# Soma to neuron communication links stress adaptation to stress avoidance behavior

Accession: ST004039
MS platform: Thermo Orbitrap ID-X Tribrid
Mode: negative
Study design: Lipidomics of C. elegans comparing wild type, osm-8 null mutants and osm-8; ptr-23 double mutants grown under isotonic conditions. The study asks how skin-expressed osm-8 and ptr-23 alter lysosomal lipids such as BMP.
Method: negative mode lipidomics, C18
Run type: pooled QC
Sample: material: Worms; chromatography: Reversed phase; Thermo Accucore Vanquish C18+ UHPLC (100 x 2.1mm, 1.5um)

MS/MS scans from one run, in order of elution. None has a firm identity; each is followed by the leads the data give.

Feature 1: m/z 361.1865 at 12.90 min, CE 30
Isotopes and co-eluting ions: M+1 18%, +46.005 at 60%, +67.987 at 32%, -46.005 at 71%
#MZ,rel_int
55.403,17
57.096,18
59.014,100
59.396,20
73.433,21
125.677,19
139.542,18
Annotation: Ion formula C17H29O8-; adduct and structure open. This scan alone may not settle the call. Some main peaks are unassigned, so the spectrum may be mixed.

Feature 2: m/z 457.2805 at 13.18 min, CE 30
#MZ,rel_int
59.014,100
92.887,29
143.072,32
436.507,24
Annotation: Ion formula C24H41O8-; adduct and structure open. This scan alone may not settle the call. Estimated probability 0.94. The spectrum may be mixed.
Assigned peaks: 59.014 C2H3O2-; 143.072 C7H11O3-

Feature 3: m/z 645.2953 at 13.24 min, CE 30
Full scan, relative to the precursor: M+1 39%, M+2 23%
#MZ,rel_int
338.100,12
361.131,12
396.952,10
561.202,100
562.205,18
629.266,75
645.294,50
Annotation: Candidate ion formulas, none certain: C32H45N4O8S- 0.13. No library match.

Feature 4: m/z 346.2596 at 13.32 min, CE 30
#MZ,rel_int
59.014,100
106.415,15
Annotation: Ion formula C18H36NO5-; adduct and structure open. This scan alone may not settle the call. Estimated probability 0.92.
Assigned peaks: 59.014 C2H3O2-

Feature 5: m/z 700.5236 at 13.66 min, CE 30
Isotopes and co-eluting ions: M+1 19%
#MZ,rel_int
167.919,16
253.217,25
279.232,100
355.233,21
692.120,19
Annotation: Ion formula probably C43H71O7-. The selected precursor is its M+1 isotope peak.

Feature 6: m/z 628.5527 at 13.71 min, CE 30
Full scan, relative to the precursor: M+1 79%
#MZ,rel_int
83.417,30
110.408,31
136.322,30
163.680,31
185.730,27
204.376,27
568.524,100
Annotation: Ion formula C37H74NO6-; adduct and structure open. This scan alone may not settle the call. Some main peaks are unassigned, so the spectrum may be mixed.

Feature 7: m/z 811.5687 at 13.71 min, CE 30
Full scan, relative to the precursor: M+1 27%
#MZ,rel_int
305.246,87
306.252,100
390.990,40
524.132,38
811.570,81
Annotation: Ion formula probably C45H81NO9P-. The selected precursor is its M+1 isotope peak.

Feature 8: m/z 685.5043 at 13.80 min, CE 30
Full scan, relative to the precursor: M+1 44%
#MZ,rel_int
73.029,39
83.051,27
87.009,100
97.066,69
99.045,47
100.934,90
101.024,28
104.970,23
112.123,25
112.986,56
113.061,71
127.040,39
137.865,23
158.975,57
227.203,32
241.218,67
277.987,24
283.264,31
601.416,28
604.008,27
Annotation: No formula scored well. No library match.
